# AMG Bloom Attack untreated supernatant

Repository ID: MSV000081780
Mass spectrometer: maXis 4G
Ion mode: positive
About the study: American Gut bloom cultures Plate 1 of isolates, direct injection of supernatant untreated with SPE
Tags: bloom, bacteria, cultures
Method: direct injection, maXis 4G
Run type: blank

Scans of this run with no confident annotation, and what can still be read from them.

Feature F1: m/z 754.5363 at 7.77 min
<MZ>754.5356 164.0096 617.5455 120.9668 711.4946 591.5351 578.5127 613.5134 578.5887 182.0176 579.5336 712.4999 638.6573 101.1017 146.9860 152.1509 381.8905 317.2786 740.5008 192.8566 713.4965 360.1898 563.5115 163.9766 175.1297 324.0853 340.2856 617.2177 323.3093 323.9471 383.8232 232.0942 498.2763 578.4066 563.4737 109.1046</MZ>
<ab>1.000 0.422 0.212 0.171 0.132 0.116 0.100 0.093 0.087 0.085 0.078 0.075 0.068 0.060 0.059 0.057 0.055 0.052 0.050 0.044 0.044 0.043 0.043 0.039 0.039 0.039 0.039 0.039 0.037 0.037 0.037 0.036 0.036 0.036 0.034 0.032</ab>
<label>"C40H78NNaO8P+ precursor" "" "C38H74NaO4+" "" "C38H73NaO8P+" "" "" "C38H70NaO4+" "C38H76NO2+" "" "" "" "" "" "" "" "" "" "" "" "" "" "" "" "" "" "C20H38NO3+" "" "" "" "" "" "" "" "" ""</label>
Interpretation: Likely the lipid PE 35:1 (C40H78NO8P, [M+Na]+). Estimated probability 0.75.

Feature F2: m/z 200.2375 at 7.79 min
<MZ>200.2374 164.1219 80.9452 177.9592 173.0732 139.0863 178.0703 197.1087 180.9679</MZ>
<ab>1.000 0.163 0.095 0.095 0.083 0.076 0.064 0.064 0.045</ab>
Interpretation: Tentative composition C13H30N+.

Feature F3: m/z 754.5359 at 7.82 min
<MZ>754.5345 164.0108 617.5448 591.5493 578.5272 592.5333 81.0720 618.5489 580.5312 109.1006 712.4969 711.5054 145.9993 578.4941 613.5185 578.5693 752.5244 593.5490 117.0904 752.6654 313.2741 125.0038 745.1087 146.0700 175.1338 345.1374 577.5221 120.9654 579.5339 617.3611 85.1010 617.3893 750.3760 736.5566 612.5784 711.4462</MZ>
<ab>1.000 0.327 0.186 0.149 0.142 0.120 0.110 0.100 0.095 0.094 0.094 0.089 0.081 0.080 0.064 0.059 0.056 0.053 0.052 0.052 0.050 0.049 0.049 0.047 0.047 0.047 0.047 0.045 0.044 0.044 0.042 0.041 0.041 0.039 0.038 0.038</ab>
<label>"C40H78NNaO8P+ precursor" "" "C38H74NaO4+" "C35H76O4P+" "" "C37H70NO4+" "" "C39H72NO4+" "" "C8H13+" "" "" "C4H5NO3P+" "" "C38H70NaO4+" "" "" "" "C6H13O2+" "" "C19H37O3+" "" "" "" "C9H19O3+" "" "C37H69O4+" "" "" "" "C6H13+" "" "" "" "" ""</label>
Interpretation: Tentatively the lipid PE 35:1 (C40H78NO8P, [M+Na]+). This scan alone may not settle the call. Estimated probability 0.67.

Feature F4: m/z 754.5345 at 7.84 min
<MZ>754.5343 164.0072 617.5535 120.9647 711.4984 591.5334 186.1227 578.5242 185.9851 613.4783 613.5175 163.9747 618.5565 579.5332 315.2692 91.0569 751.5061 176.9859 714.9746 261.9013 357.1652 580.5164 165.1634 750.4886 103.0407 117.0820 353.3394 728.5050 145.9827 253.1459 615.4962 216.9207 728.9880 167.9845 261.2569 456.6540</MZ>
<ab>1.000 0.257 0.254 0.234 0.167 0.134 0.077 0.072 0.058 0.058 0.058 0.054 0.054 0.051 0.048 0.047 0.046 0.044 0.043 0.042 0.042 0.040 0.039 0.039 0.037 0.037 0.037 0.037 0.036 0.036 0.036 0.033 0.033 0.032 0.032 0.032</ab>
<label>"C40H78NNaO8P+ precursor" "" "" "" "C38H73NaO8P+" "" "" "" "" "" "C38H70NaO4+" "C3H3NO5P+" "" "" "C22H35O+" "" "" "" "" "" "" "" "C12H21+" "" "C7H5N+•" "" "C23H45O2+" "" "" "C17H19NO+•" "" "" "" "" "" ""</label>
Interpretation: Tentatively the lipid PE 35:1 (C40H78NO8P, [M+Na]+). Estimated probability 0.58.

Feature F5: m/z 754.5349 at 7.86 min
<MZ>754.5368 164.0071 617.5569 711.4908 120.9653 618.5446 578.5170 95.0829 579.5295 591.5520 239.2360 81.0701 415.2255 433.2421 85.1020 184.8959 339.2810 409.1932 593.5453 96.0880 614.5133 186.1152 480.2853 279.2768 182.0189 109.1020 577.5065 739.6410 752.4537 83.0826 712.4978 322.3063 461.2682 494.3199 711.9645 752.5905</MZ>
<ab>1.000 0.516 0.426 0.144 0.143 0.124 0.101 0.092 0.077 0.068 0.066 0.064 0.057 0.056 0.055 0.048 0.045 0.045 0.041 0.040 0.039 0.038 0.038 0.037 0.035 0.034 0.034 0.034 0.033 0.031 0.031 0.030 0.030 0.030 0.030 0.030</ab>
<label>"C40H78NNaO8P+ precursor" "" "" "C38H73NaO8P+" "" "" "C36H68NO4+" "" "" "" "C16H31O+" "C6H9+" "C21H36O6P+" "" "C6H13+" "" "" "" "" "" "" "" "C24H44NNaO5P+" "" "C2H10NNaO5P+" "C8H13+" "" "" "" "" "" "C19H41NNaO+" "C23H42O7P+" "C22H50NNaO7P+" "" ""</label>
Interpretation: Tentatively the lipid PE 35:1 (C40H78NO8P, [M+Na]+). This scan alone may not settle the call. Estimated probability 0.68.

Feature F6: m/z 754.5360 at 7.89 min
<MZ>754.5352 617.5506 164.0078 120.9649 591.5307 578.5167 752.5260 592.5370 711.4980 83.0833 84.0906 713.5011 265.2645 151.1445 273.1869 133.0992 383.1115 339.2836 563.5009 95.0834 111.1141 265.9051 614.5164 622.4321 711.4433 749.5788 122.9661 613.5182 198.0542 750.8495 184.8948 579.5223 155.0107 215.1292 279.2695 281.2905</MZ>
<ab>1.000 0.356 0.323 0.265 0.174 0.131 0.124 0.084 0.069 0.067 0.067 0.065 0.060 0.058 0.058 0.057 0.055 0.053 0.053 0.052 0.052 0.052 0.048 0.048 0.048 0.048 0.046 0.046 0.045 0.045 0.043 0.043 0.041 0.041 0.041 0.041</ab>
<label>"C40H78NNaO8P+ precursor" "C38H74NaO4+" "C2H8NNaO4P+" "" "" "C36H68NO4+" "" "" "C38H73NaO8P+" "" "" "" "" "" "" "" "" "" "" "" "" "" "" "" "" "" "" "C38H70NaO4+" "C12H8NO2+" "" "" "" "" "C11H19O4+" "C19H35O+" ""</label>
Interpretation: Tentatively the lipid PE 35:1 (C40H78NO8P, [M+Na]+). Estimated probability 0.58.

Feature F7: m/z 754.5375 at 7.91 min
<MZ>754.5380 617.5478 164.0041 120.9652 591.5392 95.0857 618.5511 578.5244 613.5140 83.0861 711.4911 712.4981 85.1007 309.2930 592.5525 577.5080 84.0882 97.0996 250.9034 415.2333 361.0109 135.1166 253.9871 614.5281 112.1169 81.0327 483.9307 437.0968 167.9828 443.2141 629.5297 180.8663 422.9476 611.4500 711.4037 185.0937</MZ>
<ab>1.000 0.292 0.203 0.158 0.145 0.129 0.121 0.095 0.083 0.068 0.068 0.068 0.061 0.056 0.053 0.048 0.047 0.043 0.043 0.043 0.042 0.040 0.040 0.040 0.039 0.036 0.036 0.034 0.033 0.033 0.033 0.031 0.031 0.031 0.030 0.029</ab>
<label>"C40H78NNaO8P+ precursor" "C38H74NaO4+" "" "" "" "C7H11+" "" "" "C38H70NaO4+" "C6H11+" "C38H73NaO8P+" "" "C6H13+" "" "" "" "" "" "" "" "" "C10H15+" "" "" "" "C5H5O+" "" "" "C4H4NNaO3P+" "" "C37H74O5P+" "" "" "" "" ""</label>
Interpretation: Likely the lipid PE 35:1 (C40H78NO8P, [M+Na]+). Estimated probability 0.75.

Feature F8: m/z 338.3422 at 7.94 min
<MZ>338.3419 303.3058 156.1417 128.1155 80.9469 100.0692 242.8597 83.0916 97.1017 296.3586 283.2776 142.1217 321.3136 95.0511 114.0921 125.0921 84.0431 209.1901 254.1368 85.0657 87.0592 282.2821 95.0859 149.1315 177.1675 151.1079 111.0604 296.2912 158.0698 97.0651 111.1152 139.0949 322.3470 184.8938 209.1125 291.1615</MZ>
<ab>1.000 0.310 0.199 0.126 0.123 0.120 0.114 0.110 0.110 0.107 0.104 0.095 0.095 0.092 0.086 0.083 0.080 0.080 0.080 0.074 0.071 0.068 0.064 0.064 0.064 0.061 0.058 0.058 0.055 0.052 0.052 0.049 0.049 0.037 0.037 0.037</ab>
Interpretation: Ion C22H44NO+, likely [M+H]+ of C22H43NO; structure open.

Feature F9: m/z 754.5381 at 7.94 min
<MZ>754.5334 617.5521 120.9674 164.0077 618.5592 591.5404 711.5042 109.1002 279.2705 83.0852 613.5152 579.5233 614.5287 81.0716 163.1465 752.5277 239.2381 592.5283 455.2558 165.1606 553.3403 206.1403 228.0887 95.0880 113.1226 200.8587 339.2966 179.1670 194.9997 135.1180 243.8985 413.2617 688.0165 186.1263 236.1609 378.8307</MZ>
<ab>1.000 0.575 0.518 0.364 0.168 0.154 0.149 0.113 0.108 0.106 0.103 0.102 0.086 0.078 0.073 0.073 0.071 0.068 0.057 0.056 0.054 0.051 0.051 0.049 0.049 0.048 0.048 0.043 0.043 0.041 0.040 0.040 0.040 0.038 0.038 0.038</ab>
<label>"" "" "" "C2H8NNaO4P+" "C36H77NO4P+" "" "" "" "" "C6H11+" "C38H70NaO4+" "" "" "" "" "" "C16H31O+" "" "C22H41NaO6P+" "" "" "" "" "" "" "" "" "" "" "C10H15+" "" "" "" "C11H17NNa+" "C12H23NNaO2+" ""</label>
Interpretation: Likely the lipid PE 35:1 (C40H78NO8P, [M+Na]+). Estimated probability 0.75.

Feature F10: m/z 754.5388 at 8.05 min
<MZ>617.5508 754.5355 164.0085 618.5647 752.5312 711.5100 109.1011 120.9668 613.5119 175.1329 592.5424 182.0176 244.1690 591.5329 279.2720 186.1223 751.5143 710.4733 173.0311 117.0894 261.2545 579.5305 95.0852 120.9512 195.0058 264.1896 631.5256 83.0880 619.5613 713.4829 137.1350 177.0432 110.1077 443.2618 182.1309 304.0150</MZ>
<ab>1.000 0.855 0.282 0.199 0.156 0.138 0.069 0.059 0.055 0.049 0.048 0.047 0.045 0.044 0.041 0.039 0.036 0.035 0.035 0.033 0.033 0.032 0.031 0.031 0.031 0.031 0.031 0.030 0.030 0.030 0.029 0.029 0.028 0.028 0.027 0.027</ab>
<label>"" "" "C2H8NNaO4P+" "" "" "" "C8H13+" "" "" "C9H19O3+" "" "" "C16H22NO+" "" "" "" "" "" "" "" "" "" "" "" "" "" "" "" "" "" "" "" "" "" "" ""</label>
Interpretation: Tentatively the lipid PE 35:1 (C40H78NO8P, [M+Na]+). Estimated probability 0.58.

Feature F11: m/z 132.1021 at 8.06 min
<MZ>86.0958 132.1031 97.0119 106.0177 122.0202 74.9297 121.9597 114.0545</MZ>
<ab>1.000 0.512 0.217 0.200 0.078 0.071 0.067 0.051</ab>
<label>"C5H12N+" "C6H14NO2+ precursor" "" "" "" "" "" ""</label>
Interpretation: [M+H]+ of C6H13NO2; a weak lead is Leucine, CC(C)CC(N)C(=O)O or something close to it. Estimated probability 0.50.
Structure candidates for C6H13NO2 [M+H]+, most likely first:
Leucine, CC(C)CC(N)C(=O)O (50%)
Isoleucine, CCC(C)C(N)C(=O)O (7%)
not listed (43%)

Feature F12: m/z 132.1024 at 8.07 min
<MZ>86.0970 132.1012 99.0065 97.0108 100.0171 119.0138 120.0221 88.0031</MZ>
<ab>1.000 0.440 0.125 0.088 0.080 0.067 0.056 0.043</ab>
<label>"C5H12N+" "C6H14NO2+ precursor" "" "" "" "" "" ""</label>
Interpretation: Ion C6H14NO2+, likely [M+H]+ of C6H13NO2; structure open. Class: Carboxylic acids and derivatives. This scan alone may not settle the call. Estimated probability 0.93.
Structure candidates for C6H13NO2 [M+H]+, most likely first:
Leucine, CC(C)CC(N)C(=O)O (47%)
Isoleucine, CCC(C)C(N)C(=O)O (6%)
not listed (47%)

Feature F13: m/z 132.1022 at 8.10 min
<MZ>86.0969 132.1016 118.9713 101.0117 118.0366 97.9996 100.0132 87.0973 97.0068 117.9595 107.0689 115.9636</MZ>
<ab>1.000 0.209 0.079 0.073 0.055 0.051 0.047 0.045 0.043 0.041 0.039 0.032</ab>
<label>"C5H12N+" "C6H14NO2+ precursor" "" "" "" "" "" "" "" "" "" ""</label>
Interpretation: Ion C6H14NO2+, likely [M+H]+ of C6H13NO2; structure open. This scan alone may not settle the call. Estimated probability 0.93.
Structure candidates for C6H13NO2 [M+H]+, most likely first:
Leucine, CC(C)CC(N)C(=O)O (47%)
Isoleucine, CCC(C)C(N)C(=O)O (6%)
not listed (47%)

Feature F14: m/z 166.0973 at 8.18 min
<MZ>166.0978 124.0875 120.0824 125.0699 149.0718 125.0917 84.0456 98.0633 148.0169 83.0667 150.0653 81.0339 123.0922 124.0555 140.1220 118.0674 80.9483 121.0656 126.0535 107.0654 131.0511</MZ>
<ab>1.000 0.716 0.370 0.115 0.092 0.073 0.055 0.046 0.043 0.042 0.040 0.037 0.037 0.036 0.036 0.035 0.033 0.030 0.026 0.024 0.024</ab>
<label>"C8H12N3O+ precursor" "C6H10N3+" "" "" "C8H9N2O+" "" "" "" "" "" "C7H8N3O+" "C5H5O+" "C7H11N2+" "" "" "" "" "" "" "" ""</label>
Interpretation: Ion C8H12N3O+, likely [M+H]+ of C8H11N3O; structure open. This scan alone may not settle the call. Estimated probability 0.92.
Structure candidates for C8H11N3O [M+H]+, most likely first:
N-(2,5-dimethylpyrimidin-4-yl)acetamide, CC(=O)Nc1nc(C)ncc1C (in silico) (7%)
N-(4,6-dimethylpyrimidin-2-yl)acetamide, CC(=O)Nc1nc(C)cc(C)n1 (3%)
not listed (90%)

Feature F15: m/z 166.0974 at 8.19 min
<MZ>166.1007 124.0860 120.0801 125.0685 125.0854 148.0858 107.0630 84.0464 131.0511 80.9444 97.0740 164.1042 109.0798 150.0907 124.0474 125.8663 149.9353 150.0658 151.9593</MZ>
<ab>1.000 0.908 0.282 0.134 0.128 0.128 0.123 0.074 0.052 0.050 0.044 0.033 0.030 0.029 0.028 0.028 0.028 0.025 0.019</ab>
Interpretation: Neutral losses: H2O to 148.0858, C2H2O to 124.0860. Fragments with one fitting formula: 120.0801 C8H10N+. Often a marker: 120.0801 (phenylalanine immonium); isomers are possible. Tentative formulas, best first: C8H12N3O+ (31% of fragment height). If right, neutral C8H11N3O, [M+H]+. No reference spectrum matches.

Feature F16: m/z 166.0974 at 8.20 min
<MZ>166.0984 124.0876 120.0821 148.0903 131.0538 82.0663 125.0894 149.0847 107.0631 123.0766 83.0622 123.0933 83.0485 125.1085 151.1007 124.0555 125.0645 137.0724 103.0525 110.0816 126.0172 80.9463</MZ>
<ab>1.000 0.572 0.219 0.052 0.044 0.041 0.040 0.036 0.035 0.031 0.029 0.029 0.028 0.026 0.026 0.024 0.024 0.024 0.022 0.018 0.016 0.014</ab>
<label>"C8H12N3O+ precursor" "C6H10N3+" "" "" "" "" "" "" "" "" "" "" "C5H7O+" "" "" "" "" "" "" "" "" ""</label>
Interpretation: Ion C8H12N3O+, likely [M+H]+ of C8H11N3O; structure open. This scan alone may not settle the call. Estimated probability 0.92.
Structure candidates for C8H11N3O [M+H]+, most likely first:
N-(2,5-dimethylpyrimidin-4-yl)acetamide, CC(=O)Nc1nc(C)ncc1C (in silico) (7%)
N-(4,6-dimethylpyrimidin-2-yl)acetamide, CC(=O)Nc1nc(C)cc(C)n1 (3%)
not listed (90%)
